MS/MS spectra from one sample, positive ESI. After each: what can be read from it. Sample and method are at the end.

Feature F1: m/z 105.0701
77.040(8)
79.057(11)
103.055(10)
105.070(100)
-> Composition C8H9+; not identified further. Eluted at 11.6 min.

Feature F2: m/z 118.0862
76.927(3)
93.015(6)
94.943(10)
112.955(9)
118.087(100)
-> Tentative composition C5H12NO2+. Eluted at 11.7 min.

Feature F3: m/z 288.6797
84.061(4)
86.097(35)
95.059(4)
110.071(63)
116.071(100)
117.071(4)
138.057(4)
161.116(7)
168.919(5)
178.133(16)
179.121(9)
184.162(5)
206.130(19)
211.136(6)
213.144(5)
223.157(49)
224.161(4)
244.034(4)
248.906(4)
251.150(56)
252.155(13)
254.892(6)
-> Small ions: 86.097 C5H12N+. Often a marker: 86.097 (leucine or isoleucine immonium); isomers are possible. No formula scored well. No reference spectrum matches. Eluted at 11.2 min.

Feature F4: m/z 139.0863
95.048(7) "C6H7O+ (loss of CH4N2)"
109.073(10)
111.089(7)
121.075(36) "C7H9N2+ (loss of H2O)"
122.070(6)
123.953(6)
133.971(5)
139.087(100) "precursor"
-> Ion C7H11N2O+, likely [M+H]+ of C7H10N2O; structure open. A better scan would help confirm this. Eluted at 11.0 min.

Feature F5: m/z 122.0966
79.055(4)
79.984(5)
99.949(7)
105.068(100) "C8H9+ (loss of NH3)"
106.072(7)
107.966(9)
113.963(6)
122.097(30) "precursor"
-> Composition C8H12N+; not identified further. Likely class: Benzene and substituted derivatives. A better scan would help confirm this. Eluted at 12.2 min.

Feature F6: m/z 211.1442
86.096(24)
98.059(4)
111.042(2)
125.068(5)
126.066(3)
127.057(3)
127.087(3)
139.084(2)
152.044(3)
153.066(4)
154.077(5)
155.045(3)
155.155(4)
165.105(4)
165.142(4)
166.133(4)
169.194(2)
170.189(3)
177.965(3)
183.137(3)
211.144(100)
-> Ion C11H19N2O2+, likely [M+H]+ of C11H18N2O2; structure open. Eluted at 11.9 min.

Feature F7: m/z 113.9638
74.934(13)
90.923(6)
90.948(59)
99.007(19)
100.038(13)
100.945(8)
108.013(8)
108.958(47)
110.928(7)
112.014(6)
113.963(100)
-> Reads as inorganic or metal-containing ion. Eluted at 11.6 min.

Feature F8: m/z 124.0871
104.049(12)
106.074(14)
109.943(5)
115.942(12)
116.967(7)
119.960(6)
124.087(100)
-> Tentative composition C6H10N3+. A better scan would help confirm this. Eluted at 11.7 min.

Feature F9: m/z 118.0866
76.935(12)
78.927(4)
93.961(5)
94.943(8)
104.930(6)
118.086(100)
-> Tentative composition C5H12NO2+. Eluted at 12.3 min.

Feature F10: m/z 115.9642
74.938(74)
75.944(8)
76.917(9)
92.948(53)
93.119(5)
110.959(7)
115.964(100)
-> Reads as inorganic or metal-containing ion. Eluted at 12.0 min.

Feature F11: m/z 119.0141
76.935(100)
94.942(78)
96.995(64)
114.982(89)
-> Reads as inorganic or metal-containing ion. Eluted at 11.5 min.

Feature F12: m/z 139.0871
102.948(8)
108.063(5)
109.074(21) "C6H9N2+ (loss of CH2O)"
117.946(14)
121.038(10)
121.075(33) "C7H9N2+ (loss of H2O)"
125.968(7)
131.957(8)
139.087(100) "precursor"
-> Tentative composition C7H11N2O+. Eluted at 11.4 min.
Structure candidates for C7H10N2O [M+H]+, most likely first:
(5-cyclopropyl-1H-imidazol-2-yl)methanol, OCc1ncc(C2CC2)[nH]1 0.42
3-(2-methyl-1H-imidazol-5-yl)prop-2-en-1-ol, Cc1ncc(C=CCO)[nH]1 0.03
none of these 0.55

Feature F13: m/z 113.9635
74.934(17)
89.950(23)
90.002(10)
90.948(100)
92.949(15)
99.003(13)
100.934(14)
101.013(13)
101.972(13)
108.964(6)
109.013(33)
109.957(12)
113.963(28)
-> Reads as iron adduct ion (FeC2H4NO+). A better scan would help confirm this. Eluted at 12.3 min.

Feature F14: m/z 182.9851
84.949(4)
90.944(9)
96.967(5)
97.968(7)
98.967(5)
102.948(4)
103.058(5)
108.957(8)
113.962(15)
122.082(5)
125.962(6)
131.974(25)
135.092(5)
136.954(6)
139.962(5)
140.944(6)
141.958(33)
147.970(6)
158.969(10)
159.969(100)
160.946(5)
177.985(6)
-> Reads as inorganic or metal-containing ion. A better scan would help confirm this. Eluted at 11.1 min.

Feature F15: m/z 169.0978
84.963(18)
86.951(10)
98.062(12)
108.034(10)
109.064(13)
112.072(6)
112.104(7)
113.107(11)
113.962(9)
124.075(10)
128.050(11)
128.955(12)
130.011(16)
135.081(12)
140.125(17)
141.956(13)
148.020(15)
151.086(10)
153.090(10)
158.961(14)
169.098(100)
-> Tentative composition C8H13N2O2+. A better scan would help confirm this. Eluted at 11.2 min.

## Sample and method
Organism listed for the study: Escherichia coli
Acquired on: maXis 4G
Preparation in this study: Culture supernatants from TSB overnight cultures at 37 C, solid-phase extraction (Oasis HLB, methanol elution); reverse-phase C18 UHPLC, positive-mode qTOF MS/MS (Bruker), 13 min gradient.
Medium: tryptic soy broth
Extract: solid-phase extraction, methanol eluate
Material: culture supernatant
Study: AMG Bloom Attack
Accession: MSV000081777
